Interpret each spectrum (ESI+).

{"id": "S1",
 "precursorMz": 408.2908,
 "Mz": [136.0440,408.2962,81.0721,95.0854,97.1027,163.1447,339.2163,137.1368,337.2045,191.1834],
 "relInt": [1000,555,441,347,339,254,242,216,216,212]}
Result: The ion is C24H42NO2S+. A better scan would help confirm this. Much of the strong signal is not assigned to this ion. tR 500 s.

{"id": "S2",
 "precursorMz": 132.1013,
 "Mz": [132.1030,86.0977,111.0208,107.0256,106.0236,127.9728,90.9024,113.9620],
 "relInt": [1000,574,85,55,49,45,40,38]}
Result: Tentatively Leucine, CC(C)CC(N)C(=O)O or a related isomer (C6H13NO2, [M+H]+). Class: Carboxylic acids and derivatives. A better scan would help confirm this. Estimated probability 0.51. tR 501 s.
Chance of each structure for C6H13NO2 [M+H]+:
  Leucine, CC(C)CC(N)C(=O)O (51%)
  Isoleucine, CCC(C)C(N)C(=O)O (6%)
  other (43%)
Peak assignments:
  m/z 132.1030 precursor
  m/z 86.0977 C5H12N+ loss of CH2O2

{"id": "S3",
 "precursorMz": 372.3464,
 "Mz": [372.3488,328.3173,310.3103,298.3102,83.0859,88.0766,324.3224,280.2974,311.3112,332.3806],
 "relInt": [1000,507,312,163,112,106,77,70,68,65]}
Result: Best ion formula, uncertain: C22H46NO3+. tR 505 s.

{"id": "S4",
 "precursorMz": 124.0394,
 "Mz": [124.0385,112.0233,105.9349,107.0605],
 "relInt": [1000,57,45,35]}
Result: Best ion formula, uncertain: C6H6NO2+. tR 505 s.

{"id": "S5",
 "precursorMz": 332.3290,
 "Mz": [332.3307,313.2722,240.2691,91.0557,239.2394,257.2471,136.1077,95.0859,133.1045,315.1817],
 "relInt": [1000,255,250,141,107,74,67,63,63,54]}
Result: Best ion formula, uncertain: C23H42N+. tR 506 s.

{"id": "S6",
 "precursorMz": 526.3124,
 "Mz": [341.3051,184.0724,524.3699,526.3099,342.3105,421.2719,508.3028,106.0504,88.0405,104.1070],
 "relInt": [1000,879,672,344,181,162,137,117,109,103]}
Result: Tentatively the lipid LPS 18:0 (C24H48NO9P, [M+H]+). Estimated probability 0.56. tR 509 s.
Peak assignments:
  m/z 526.3099 precursor
  m/z 508.3028 C24H47NO8P+ loss of H2O
  m/z 421.2719 C21H42O6P+ loss of C3H7NO3
  m/z 341.3051 C21H41O3+ loss of C3H8NO6P
  m/z 184.0724 C5H15NO4P+
  m/z 106.0504 C3H8NO3+
  m/z 104.1070 C5H14NO+
  m/z 88.0405 C3H6NO2+

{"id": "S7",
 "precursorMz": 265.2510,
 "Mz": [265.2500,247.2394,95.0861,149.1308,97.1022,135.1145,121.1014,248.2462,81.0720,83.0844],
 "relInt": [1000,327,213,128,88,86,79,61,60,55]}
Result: The ion is C18H33O+. Class: Fatty Acyls. Estimated probability 1.00. tR 514 s.
Peak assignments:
  m/z 265.2500 precursor
  m/z 121.1014 C9H13+ loss of C9H20O
  m/z 97.1022 C7H13+ loss of C11H20O
  m/z 95.0861 C7H11+ loss of C11H22O
  m/z 83.0844 C6H11+ loss of C12H22O

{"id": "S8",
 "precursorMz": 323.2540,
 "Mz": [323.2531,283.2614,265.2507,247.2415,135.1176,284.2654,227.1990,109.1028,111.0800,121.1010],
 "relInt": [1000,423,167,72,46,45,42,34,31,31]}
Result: Best ion formula, uncertain: C18H36NaO3+. Estimated probability 0.85. tR 515 s.
Peak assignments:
  m/z 323.2531 precursor
  m/z 283.2614 C18H35O2+ loss of HNaO
  m/z 227.1990 C14H27O2+ loss of C4H9NaO
  m/z 135.1176 C10H15+ loss of C8H21NaO3
  m/z 121.1010 C9H13+
  m/z 111.0800 C7H11O+

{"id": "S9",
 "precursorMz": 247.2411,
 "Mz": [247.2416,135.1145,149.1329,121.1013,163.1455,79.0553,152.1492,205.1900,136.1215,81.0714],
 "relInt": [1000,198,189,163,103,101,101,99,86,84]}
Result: Best ion formula, uncertain: C18H31+. tR 516 s.

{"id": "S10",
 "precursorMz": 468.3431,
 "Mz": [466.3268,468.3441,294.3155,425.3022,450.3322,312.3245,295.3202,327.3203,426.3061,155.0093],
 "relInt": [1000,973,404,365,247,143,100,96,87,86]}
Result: The ion is C23H51NO6P+. Class: Glycerophospholipids. Estimated probability 1.00. tR 521 s.
Peak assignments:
  m/z 468.3441 precursor
  m/z 450.3322 C23H49NO5P+ loss of H2O
  m/z 425.3022 C21H46O6P+ loss of C2H5N
  m/z 312.3245 C20H42NO+ loss of C3H9O5P
  m/z 294.3155 C20H40N+ loss of C3H11O6P
  m/z 155.0093 C3H8O5P+

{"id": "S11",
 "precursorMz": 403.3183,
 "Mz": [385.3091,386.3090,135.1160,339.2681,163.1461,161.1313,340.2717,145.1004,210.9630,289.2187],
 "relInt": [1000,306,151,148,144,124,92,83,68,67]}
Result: Ion C26H43O3+, likely [M+H]+ of C26H42O3; structure open. Class: Steroids and steroid derivatives. Estimated probability 0.74. tR 523 s.
Peak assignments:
  m/z 385.3091 C26H41O2+ loss of H2O
  m/z 339.2681 C24H35O+ loss of C2H8O2
  m/z 289.2187 C19H29O2+ loss of C7H14O
  m/z 161.1313 C12H17+
  m/z 145.1004 C11H13+
  m/z 135.1160 C10H15+

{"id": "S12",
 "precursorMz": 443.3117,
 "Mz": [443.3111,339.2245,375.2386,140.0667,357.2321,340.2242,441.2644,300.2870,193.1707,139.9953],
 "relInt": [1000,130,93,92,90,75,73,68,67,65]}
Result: The ion is C26H44NaO4+. Another ion of the same compound would help confirm this. tR 525 s.

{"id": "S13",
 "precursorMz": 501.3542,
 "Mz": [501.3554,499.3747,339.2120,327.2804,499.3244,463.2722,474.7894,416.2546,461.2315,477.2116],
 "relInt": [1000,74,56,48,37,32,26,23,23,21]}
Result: Best ion formula, uncertain: C29H50NaO5+. Another ion of the same compound would help confirm this. tR 527 s.

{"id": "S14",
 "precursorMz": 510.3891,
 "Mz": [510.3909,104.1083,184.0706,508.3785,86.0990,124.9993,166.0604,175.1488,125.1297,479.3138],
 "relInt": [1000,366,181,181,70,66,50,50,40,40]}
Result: Tentatively the lipid LPC O-18:0 (C26H56NO6P, [M+H]+). tR 528 s.

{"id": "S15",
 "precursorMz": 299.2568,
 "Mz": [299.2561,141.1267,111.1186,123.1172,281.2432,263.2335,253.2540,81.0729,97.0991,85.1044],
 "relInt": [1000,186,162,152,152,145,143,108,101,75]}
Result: The ion is C18H35O3+. tR 530 s.

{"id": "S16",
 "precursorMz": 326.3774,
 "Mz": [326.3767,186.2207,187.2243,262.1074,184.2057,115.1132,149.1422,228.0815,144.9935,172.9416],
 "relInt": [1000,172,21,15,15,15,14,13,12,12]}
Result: Tentatively Didecyl-dimethylammonium, CCCCCCCCCC[N+](C)(C)CCCCCCCCCC or a related isomer (C22H48N, [M]+). Class: Organonitrogen compounds. Estimated probability 0.60. tR 532 s.
Chance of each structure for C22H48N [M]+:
  Didecyl-dimethylammonium, CCCCCCCCCC[N+](C)(C)CCCCCCCCCC (39%)
  other (61%)
Peak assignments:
  m/z 326.3767 precursor
  m/z 186.2207 C12H28N+ loss of C10H20
  m/z 184.2057 C12H26N+ loss of C10H22

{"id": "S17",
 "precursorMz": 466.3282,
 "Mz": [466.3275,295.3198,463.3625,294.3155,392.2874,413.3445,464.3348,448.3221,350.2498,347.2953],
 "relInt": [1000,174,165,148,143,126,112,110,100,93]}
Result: The ion is C23H49NO6P+. A better scan would help confirm this. tR 537 s.

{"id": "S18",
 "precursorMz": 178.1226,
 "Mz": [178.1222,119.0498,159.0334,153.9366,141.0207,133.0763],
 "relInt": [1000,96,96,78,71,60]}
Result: Best ion formula, uncertain: C11H16NO+. tR 539 s.

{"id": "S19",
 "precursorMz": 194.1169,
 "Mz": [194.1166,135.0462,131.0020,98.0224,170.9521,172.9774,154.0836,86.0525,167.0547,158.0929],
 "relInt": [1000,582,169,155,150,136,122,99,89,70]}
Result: Best ion formula, uncertain: C11H16NO2+. Much of the strong signal is not assigned to this ion. tR 539 s.

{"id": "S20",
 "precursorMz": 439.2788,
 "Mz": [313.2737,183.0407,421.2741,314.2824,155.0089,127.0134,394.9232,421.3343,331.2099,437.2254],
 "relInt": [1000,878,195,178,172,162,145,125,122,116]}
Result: Ion C21H44O7P+, likely [M+H]+ of C21H43O7P; structure open. A better scan would help confirm this. Estimated probability 0.71. tR 543 s.
Chance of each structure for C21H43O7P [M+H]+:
  CCCCCCCCCCCCCCCC(=O)OCC(O)COP(=O)(O)OCC (31%)
  CCCCCCCCCCCCCCCC(=O)OCC(O)COP(=O)(OC)OC (13%)
  other (56%)
Peak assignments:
  m/z 421.2741 C21H42O6P+ loss of H2O
  m/z 313.2737 C19H37O3+ loss of C2H7O4P
  m/z 183.0407 C5H12O5P+
  m/z 155.0089 C3H8O5P+

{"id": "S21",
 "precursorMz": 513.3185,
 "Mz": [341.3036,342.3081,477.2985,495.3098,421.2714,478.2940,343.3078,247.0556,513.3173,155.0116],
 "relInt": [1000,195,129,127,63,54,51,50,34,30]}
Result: Likely the lipid LPG 18:0 (C24H49O9P, [M+H]+). Estimated probability 0.75. tR 544 s.
Peak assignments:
  m/z 513.3173 precursor
  m/z 495.3098 C24H48O8P+ loss of H2O
  m/z 477.2985 C24H46O7P+ loss of 2 H2O
  m/z 421.2714 C21H42O6P+ loss of C3H8O3
  m/z 341.3036 C21H41O3+ loss of C3H9O6P

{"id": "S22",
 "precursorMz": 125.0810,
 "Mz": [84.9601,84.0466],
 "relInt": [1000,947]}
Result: Best ion formula, uncertain: C5H9N4+. A better scan would help confirm this. tR 548 s.

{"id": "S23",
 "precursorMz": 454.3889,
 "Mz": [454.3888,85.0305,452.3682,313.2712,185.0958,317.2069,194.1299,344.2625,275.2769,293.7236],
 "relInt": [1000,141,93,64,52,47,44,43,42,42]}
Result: Best ion formula, uncertain: C27H52NO4+. A better scan would help confirm this. tR 551 s.

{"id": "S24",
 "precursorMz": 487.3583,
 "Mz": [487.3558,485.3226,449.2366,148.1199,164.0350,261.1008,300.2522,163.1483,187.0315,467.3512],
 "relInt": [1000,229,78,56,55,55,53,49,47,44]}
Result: Precursor loses HF to 467.3512. By mass alone: 163.1483 C12H19+. tR 553 s.

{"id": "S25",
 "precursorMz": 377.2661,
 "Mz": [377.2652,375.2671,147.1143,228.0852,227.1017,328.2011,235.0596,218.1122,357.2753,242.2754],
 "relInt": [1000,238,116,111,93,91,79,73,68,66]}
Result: Best ion formula, uncertain: C21H38NaO4+. A better scan would help confirm this. tR 555 s.

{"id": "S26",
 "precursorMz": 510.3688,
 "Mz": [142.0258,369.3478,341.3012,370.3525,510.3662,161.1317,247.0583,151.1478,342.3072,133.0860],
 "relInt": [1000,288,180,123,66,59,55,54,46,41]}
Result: Likely CC(C)CCCC(C)C1CCC2C3CC=C4CC(OP(=O)(O)OCCN)CCC4(C)C3CCC12C or a close isomer (C29H52NO4P, [M+H]+). Class: Steroids and steroid derivatives. Estimated probability 0.73. tR 557 s.
Chance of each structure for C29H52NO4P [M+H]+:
  CC(C)CCCC(C)C1CCC2C3CC=C4CC(OP(=O)(O)OCCN)CCC4(C)C3CCC12C (34%)
  other (66%)
Peak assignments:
  m/z 510.3662 precursor
  m/z 161.1317 C12H17+
  m/z 151.1478 C11H19+
  m/z 142.0258 C2H9NO4P+

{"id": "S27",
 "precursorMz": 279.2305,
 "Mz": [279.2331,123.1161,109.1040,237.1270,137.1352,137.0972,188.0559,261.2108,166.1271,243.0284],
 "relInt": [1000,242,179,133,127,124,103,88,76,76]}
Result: The ion is C18H31O2+. A better scan would help confirm this. tR 560 s.

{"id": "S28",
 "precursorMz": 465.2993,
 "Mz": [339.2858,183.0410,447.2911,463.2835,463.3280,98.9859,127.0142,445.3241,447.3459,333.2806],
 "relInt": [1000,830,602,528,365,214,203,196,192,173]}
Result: Best ion formula, uncertain: C23H46O7P+. A better scan would help confirm this. tR 561 s.

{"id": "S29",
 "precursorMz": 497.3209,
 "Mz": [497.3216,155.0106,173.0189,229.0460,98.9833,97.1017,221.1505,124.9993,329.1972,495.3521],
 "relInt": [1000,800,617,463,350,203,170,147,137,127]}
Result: Tentatively the lipid LPG O-18:1 (C24H49O8P, [M+H]+). tR 564 s.

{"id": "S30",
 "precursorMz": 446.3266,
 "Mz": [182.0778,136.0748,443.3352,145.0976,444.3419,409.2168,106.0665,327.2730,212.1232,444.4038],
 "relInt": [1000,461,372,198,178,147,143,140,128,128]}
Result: The ion is C27H44NO4+. A better scan would help confirm this. Much of the strong signal is not assigned to this ion. tR 565 s.

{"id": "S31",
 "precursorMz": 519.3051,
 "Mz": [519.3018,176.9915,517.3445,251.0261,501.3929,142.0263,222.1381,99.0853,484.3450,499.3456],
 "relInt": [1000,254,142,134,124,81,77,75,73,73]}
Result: Best ion formula, uncertain: C24H49NaO8P+. Another ion of the same compound would help confirm this. tR 566 s.

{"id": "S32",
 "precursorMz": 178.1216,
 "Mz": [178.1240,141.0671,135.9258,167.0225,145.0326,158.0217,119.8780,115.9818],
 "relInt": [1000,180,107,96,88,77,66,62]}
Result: Best ion formula, uncertain: C11H16NO+. A better scan would help confirm this. tR 574 s.

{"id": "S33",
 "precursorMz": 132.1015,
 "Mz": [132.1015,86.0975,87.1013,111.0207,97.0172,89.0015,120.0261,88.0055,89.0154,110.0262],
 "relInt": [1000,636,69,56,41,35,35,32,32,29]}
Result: Ion C6H14NO2+, likely [M+H]+ of C6H13NO2; structure open. Class: Carboxylic acids and derivatives. A better scan would help confirm this. Estimated probability 0.87. tR 576 s.
Chance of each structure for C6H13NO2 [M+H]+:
  Leucine, CC(C)CC(N)C(=O)O (26%)
  other (74%)
Peak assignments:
  m/z 132.1015 precursor
  m/z 86.0975 C5H12N+ loss of CH2O2

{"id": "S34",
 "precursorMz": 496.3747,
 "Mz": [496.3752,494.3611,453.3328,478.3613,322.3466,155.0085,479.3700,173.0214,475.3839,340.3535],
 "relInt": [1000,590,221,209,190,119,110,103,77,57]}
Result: The ion is C25H55NO6P+. Class: Glycerophospholipids. Estimated probability 1.00. tR 576 s.
Peak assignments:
  m/z 496.3752 precursor
  m/z 478.3613 C25H53NO5P+ loss of H2O
  m/z 453.3328 C23H50O6P+ loss of C2H5N
  m/z 322.3466 C22H44N+ loss of C3H11O6P
  m/z 173.0214 C3H10O6P+

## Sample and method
Source: Mus musculus
Acquired on: maXis
This injection: method: reverse phase C18, ESI positive, maXis Impact HD; health: T1d, NASH driven HCC; material: feces; genotype: Pigr knockout; time: 6 months; treatment: high-fat diet; antibiotics: none; strain: C57Bl/6; extract: ethanol-water (9:1)
Project: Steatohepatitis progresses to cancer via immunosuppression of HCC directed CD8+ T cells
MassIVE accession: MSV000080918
